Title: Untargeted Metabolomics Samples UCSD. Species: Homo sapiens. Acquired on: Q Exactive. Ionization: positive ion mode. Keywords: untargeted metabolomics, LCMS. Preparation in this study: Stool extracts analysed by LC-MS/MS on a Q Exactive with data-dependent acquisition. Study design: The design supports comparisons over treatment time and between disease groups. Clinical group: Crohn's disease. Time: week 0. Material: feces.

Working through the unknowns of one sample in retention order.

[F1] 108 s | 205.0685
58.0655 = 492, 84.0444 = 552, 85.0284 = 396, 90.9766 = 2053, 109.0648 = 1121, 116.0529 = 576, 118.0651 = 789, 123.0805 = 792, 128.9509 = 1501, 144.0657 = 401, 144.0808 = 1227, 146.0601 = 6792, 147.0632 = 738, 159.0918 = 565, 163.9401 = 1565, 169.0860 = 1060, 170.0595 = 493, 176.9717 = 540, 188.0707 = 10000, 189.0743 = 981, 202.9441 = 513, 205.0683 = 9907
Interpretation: Best ion formula, uncertain: C6H14NaO6+. Much of the strong signal is not assigned to this ion.

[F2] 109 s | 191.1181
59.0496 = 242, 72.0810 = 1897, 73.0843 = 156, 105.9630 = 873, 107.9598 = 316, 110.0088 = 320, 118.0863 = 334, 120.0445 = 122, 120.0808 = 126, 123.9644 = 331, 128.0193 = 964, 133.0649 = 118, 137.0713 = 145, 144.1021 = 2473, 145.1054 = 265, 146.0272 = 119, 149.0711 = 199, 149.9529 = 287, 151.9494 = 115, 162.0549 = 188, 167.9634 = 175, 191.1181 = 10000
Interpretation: Best ion formula, uncertain: C11H15N2O+. This ion alone may not settle the call.

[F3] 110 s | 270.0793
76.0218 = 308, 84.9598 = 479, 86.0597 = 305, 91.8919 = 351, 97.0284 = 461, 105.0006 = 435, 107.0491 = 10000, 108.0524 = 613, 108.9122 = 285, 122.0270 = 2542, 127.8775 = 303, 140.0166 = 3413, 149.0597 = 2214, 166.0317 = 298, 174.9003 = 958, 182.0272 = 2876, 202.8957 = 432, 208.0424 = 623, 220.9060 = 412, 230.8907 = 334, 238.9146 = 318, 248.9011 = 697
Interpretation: Ion C12H16NO4S+, likely [M+H]+ of C12H15NO4S; structure open. Class: Carboxylic acids and derivatives.
Peak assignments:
  97.0284 = C5H5O2+
  105.0006 = C3H5O2S+
  107.0491 = C7H7O+
  122.0270 = C3H8NO2S+
  140.0166 = C6H6NOS+
  149.0597 = C9H9O2+
  182.0272 = C8H8NO2S+
  208.0424 = C10H10NO2S+

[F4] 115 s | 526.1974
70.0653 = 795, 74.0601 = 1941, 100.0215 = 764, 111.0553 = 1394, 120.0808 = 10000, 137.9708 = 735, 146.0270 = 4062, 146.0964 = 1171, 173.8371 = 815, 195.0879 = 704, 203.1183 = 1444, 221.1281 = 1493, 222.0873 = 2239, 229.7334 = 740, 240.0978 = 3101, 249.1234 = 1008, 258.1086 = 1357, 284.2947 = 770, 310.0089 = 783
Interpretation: Low-mass fragments fit 146.0964 C10H12N+, 120.0808 C8H10N+, 111.0553 C5H7N2O+, 74.0601 C3H8NO+, 70.0653 C4H8N+.

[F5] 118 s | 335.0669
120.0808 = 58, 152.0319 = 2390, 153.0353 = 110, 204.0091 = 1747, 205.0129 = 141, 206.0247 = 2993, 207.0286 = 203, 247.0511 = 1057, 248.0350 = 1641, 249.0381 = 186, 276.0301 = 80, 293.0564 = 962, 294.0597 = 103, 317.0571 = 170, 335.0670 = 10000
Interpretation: Likely Acetaminophen mercapturate, CC(=O)Nc1ccc(O)c(SCC(NC(C)=O)C(=O)O)c1 (C13H16N2O5S, [M+Na]+).
Peak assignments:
  152.0319 = C5H7NNaO3+
  204.0091 = C8H7NNaO2S+
  206.0247 = C8H9NNaO2S+
  247.0511 = C10H12N2NaO2S+
  248.0350 = C10H11NNaO3S+
  293.0564 = C11H14N2NaO4S+
  317.0571 = C13H14N2NaO4S+
  335.0670 = C13H16N2NaO5S+ precursor
Chance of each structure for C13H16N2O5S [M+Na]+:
  73% Acetaminophen mercapturate, CC(=O)Nc1ccc(O)c(SCC(NC(C)=O)C(=O)O)c1
  27% none of these

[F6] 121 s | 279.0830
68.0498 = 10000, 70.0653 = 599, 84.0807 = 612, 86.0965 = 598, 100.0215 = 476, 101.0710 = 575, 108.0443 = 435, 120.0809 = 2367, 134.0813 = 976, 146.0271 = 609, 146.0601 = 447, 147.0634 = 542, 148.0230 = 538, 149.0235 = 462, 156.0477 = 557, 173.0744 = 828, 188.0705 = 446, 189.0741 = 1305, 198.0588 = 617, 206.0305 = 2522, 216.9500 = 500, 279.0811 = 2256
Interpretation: Low-mass fragments fit 134.0813 C5H12NO3+, 101.0710 C4H9N2O+, 70.0653 C4H8N+, 68.0498 C4H6N+. Formula candidates: C10H19N2O3S2+ (score 0.45, explains 80%).

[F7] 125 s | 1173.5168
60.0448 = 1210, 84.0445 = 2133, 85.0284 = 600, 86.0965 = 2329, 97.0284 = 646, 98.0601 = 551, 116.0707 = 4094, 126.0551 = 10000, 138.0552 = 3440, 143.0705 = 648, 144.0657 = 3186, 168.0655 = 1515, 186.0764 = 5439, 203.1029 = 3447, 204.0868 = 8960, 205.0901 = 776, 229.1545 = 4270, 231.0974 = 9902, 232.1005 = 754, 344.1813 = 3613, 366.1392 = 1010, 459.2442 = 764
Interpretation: Low-mass fragments fit 168.0655 C8H10NO3+, 144.0657 C6H10NO3+, 143.0705 C7H11O3+, 138.0552 C7H8NO2+, 126.0551 C6H8NO2+, 116.0707 C5H10NO2+, 98.0601 C5H8NO+, 97.0284 C5H5O2+, 86.0965 C5H12N+, 85.0284 C4H5O2+, 84.0445 C4H6NO+, 60.0448 C2H6NO+.

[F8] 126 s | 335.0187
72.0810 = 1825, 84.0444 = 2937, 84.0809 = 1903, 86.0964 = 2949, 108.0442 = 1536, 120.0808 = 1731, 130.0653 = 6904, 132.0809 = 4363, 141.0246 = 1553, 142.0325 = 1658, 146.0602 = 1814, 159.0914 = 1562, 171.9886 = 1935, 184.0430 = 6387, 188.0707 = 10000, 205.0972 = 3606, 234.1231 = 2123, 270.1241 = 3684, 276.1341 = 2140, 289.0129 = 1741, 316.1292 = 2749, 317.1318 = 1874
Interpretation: Best ion formula, uncertain: C11H15N2O4S3+. This scan alone may not settle the call.
Peak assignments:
  72.0810 = C4H10N+
  84.0444 = C4H6NO+
  84.0809 = C5H10N+
  86.0964 = C5H12N+
  108.0442 = C6H6NO+
  120.0808 = C8H10N+
  130.0653 = C9H8N+
  132.0809 = C9H10N+
  141.0246 = C6H7NOS+•
  142.0325 = C6H8NOS+
  146.0602 = C9H8NO+
  159.0914 = C10H11N2+
  171.9886 = C6H6NOS2+
  184.0430 = C8H10NO2S+
  289.0129 = C10H13N2O2S3+

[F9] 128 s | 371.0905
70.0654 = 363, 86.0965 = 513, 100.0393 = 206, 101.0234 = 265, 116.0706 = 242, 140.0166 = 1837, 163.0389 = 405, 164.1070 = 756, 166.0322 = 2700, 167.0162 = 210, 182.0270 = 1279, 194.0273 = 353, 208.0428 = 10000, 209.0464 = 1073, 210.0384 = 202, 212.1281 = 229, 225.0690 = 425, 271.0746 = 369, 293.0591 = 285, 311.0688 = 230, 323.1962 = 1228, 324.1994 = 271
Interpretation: Best ion formula, uncertain: C15H19N2O7S+.
Peak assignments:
  86.0965 = C5H12N+
  140.0166 = C6H6NOS+
  163.0389 = C9H7O3+
  164.1070 = C10H14NO+
  166.0322 = C8H8NOS+
  182.0270 = C8H8NO2S+
  208.0428 = C10H10NO2S+
  225.0690 = C10H13N2O2S+

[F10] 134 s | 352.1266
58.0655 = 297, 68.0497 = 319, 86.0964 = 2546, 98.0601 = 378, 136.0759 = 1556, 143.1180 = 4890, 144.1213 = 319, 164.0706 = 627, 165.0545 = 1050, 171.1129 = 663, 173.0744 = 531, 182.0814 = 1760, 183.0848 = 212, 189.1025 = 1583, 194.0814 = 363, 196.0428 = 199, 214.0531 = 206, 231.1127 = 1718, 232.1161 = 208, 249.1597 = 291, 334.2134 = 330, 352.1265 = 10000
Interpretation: Ion C17H19N3NaO4+, likely [M+Na]+ of C17H19N3O4; structure open. This ion alone may not settle the call.
Peak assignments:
  58.0655 = C3H8N+
  68.0497 = C4H6N+
  86.0964 = C5H12N+
  98.0601 = C5H8NO+
  136.0759 = C8H10NO+
  143.1180 = C7H15N2O+
  164.0706 = C9H10NO2+
  165.0545 = C9H9O3+
  171.1129 = C8H15N2O2+
  182.0814 = C9H12NO3+
  189.1025 = C11H13N2O+
  194.0814 = C10H12NO3+
  231.1127 = C13H15N2O2+
  352.1265 = C17H19N3NaO4+ precursor

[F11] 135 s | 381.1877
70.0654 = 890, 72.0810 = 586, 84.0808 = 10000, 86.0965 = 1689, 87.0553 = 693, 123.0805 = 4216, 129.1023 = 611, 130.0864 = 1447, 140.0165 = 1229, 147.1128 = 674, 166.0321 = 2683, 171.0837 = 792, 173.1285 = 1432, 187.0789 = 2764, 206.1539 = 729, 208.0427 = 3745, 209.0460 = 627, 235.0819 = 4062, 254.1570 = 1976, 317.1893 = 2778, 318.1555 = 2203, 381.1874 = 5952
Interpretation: Formula candidates: C16H33N2O4S2+ (score 0.66, explains 100%). The first would be C16H32N2O4S2 as [M+H]+. If C16H33N2O4S2+: assigned ions: 318.1555 C15H28NO2S2+, 317.1893 C15H29N2O3S+, 254.1570 C14H24NOS+, 235.0819 C10H19O2S2+, 208.0427 C10H10NO2S+, 206.1539 C13H20NO+, 187.0789 C9H15O2S+, 173.1285 C8H17N2O2+, 171.0837 C9H15OS+, 166.0321 C8H8NOS+, 147.1128 C6H15N2O2+, 140.0165 C6H6NOS+, 130.0864 C6H12NO2+, 129.1023 C6H13N2O+, 123.0805 C8H11O+, 87.0553 C3H7N2O+, 86.0965 C5H12N+, 84.0808 C5H10N+, 72.0810 C4H10N+, 70.0654 C4H8N+.

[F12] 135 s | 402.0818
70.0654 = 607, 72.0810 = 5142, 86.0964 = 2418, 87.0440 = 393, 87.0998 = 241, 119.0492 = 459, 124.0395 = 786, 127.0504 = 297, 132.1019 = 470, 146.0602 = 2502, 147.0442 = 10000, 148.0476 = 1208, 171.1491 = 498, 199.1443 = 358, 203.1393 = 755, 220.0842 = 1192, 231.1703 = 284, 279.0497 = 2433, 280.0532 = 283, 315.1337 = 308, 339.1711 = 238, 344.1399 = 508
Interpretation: Ion C19H16NO9+, likely [M+H]+ of C19H15NO9; structure open. This scan alone may not settle the call.
Peak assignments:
  70.0654 = C4H8N+
  119.0492 = C8H7O+
  124.0395 = C6H6NO2+
  146.0602 = C9H8NO+
  147.0442 = C9H7O2+
  279.0497 = C13H11O7+
Chance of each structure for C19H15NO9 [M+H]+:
  19% O=C(C=Cc1ccc(O)cc1)OC(C(=O)O)C(OC(=O)c1cccnc1)C(=O)O (in silico)
  81% none of these

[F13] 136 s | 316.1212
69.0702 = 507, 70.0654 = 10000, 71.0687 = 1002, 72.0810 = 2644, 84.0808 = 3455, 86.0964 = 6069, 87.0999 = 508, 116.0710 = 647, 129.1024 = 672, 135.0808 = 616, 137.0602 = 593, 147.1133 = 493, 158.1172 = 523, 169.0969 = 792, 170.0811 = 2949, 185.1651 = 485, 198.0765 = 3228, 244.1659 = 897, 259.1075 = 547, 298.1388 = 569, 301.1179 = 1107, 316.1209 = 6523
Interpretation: Low-mass fragments fit 170.0811 C8H12NO3+, 158.1172 C8H16NO2+, 137.0602 C8H9O2+, 135.0808 C9H11O+, 116.0710 C5H10NO2+, 86.0964 C5H12N+, 84.0808 C5H10N+, 72.0810 C4H10N+, 70.0654 C4H8N+, 69.0702 C5H9+. Formula candidates: C14H22NO5S+ (score 0.41, explains 68%).

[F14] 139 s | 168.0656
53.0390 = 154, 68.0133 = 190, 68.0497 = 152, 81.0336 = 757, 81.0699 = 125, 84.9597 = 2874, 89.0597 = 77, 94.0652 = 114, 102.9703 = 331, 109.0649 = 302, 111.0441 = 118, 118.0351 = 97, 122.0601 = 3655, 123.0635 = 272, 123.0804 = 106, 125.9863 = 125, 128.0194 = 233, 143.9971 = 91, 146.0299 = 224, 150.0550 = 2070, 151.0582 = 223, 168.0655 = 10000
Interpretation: Ion C8H10NO3+, likely [M+H]+ of C8H9NO3; structure open.
Peak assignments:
  53.0390 = C4H5+
  68.0133 = C3H2NO+
  68.0497 = C4H6N+
  81.0336 = C5H5O+
  109.0649 = C7H9O+
  122.0601 = C7H8NO+
  150.0550 = C8H8NO2+
  168.0655 = C8H10NO3+ precursor

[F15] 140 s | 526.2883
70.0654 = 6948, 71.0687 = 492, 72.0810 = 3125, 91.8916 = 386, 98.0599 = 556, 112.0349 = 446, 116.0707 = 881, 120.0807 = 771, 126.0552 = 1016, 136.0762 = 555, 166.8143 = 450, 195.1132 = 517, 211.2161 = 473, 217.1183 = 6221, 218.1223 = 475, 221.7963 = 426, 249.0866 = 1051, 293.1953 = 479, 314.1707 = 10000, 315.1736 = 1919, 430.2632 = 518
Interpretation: Best ion formula, uncertain: C24H40N5O8+.
Peak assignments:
  70.0654 = C4H8N+
  72.0810 = C4H10N+
  98.0599 = C5H8NO+
  116.0707 = C5H10NO2+
  120.0807 = C8H10N+
  126.0552 = C6H8NO2+
  136.0762 = C8H10NO+
  195.1132 = C10H15N2O2+
  211.2161 = C13H27N2+
  217.1183 = C9H17N2O4+
  249.0866 = C12H13N2O4+
  293.1953 = C14H29O6+
  314.1707 = C14H24N3O5+

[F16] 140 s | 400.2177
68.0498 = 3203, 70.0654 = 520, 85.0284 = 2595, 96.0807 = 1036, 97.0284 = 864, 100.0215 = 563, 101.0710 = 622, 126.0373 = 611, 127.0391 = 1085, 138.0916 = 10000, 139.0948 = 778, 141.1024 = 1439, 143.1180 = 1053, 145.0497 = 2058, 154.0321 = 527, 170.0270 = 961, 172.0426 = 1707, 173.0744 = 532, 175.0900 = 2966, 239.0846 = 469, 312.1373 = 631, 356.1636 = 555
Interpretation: Composition C16H34NO10+; not identified further. Class: Fatty Acyls. This scan alone may not settle the call.
Peak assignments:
  85.0284 = C4H5O2+
  97.0284 = C5H5O2+
  127.0391 = C6H7O3+
  145.0497 = C6H9O4+

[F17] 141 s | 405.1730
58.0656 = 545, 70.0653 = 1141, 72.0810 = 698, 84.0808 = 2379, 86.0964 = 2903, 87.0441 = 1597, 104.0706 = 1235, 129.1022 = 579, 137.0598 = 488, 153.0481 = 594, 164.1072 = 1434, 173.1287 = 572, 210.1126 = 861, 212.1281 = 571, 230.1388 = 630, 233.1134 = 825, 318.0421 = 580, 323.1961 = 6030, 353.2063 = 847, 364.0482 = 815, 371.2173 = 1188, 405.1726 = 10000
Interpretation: Low-mass fragments fit 173.1287 C8H17N2O2+, 164.1072 C10H14NO+, 137.0598 C8H9O2+, 129.1022 C6H13N2O+, 104.0706 C4H10NO2+, 87.0441 C4H7O2+, 86.0964 C5H12N+, 84.0808 C5H10N+, 72.0810 C4H10N+, 70.0653 C4H8N+, 58.0656 C3H8N+.

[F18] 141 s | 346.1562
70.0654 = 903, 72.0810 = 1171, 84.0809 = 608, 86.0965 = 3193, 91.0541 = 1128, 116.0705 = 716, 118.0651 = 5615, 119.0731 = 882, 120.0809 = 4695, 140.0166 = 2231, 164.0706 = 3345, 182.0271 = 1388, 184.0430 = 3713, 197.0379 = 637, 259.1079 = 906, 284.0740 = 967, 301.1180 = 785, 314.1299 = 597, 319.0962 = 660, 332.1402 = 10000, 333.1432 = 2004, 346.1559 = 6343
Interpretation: [M+H]+ of C18H20FN3O3; best candidate, uncertain: COC(=O)c1cn(C2CC2)c2cc(N3CCNCC3)c(F)cc2c1=O. This scan alone may not settle the call.
Peak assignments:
  70.0654 = C4H8N+
  72.0810 = C4H10N+
  84.0809 = C5H10N+
  86.0965 = C5H12N+
  91.0541 = C7H7+
  116.0705 = C5H10NO2+
  118.0651 = C8H8N+
  120.0809 = C8H10N+
  164.0706 = C9H10NO2+
  184.0430 = C11H5FN2+•
  259.1079 = C14H15N2O3+
  314.1299 = C17H17FN3O2+
  332.1402 = C17H19FN3O3+
  346.1559 = C18H21FN3O3+ precursor
Chance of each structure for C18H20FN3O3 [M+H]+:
  63% COC(=O)c1cn(C2CC2)c2cc(N3CCNCC3)c(F)cc2c1=O
  3% CCn1cc(C(=O)OC)c(=O)c2cc(F)c(N3C=CNC(C)C3)cc21
  34% none of these

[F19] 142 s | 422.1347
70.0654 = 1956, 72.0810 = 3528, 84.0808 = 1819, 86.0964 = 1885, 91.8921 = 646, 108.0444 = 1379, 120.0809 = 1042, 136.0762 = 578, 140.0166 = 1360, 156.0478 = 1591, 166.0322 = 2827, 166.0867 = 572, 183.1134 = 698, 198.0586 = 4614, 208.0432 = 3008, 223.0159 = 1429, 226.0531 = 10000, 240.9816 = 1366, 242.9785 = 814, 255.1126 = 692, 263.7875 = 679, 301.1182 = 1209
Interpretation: Low-mass fragments fit 166.0867 C9H12NO2+, 136.0762 C8H10NO+, 120.0809 C8H10N+, 108.0444 C6H6NO+, 86.0964 C5H12N+, 84.0808 C5H10N+, 72.0810 C4H10N+, 70.0654 C4H8N+.

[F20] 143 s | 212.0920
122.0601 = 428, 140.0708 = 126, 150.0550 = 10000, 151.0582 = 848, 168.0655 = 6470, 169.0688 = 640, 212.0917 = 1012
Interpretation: Best ion formula, uncertain: C10H14NO4+.
Peak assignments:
  122.0601 = C7H8NO+
  150.0550 = C8H8NO2+
  168.0655 = C8H10NO3+
  212.0917 = C10H14NO4+ precursor

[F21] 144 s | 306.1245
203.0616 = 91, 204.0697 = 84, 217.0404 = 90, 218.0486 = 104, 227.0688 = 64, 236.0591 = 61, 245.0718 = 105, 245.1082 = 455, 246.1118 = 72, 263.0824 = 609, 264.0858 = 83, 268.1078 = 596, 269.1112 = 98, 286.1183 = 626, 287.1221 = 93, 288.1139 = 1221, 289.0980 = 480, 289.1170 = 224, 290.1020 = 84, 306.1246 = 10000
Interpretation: [M+H]+ of C15H16FN3O3; best candidate, uncertain: NCCNc1cc2c(cc1F)c(=O)c(C(=O)O)cn2C1CC1.
Peak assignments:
  203.0616 = C11H8FN2O+
  217.0404 = C11H6FN2O2+
  245.0718 = C13H10FN2O2+
  245.1082 = C14H14FN2O+
  263.0824 = C13H12FN2O3+
  268.1078 = C15H14N3O2+
  286.1183 = C15H16N3O3+
  288.1139 = C15H15FN3O2+
  289.0980 = C15H14FN2O3+
  306.1246 = C15H17FN3O3+ precursor
Chance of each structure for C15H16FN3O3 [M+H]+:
  68% NCCNc1cc2c(cc1F)c(=O)c(C(=O)O)cn2C1CC1
  32% none of these

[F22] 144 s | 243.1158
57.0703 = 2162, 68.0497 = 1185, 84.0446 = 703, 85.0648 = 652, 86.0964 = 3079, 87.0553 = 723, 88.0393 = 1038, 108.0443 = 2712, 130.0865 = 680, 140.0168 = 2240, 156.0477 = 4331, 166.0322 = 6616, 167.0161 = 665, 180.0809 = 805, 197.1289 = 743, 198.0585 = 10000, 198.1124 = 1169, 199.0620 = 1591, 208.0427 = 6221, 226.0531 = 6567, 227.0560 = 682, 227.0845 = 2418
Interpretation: Best ion formula, uncertain: C11H19N2O2S+. This scan alone may not settle the call.
Peak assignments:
  57.0703 = C4H9+
  68.0497 = C4H6N+
  84.0446 = C4H6NO+
  85.0648 = C5H9O+
  86.0964 = C5H12N+
  87.0553 = C3H7N2O+
  88.0393 = C3H6NO2+
  108.0443 = C6H6NO+
  130.0865 = C6H12NO2+
  140.0168 = C6H6NOS+
  156.0477 = C7H10NOS+
  166.0322 = C8H8NOS+
  197.1289 = C10H17N2O2+
  198.0585 = C9H12NO2S+
  227.0845 = C10H15N2O2S+
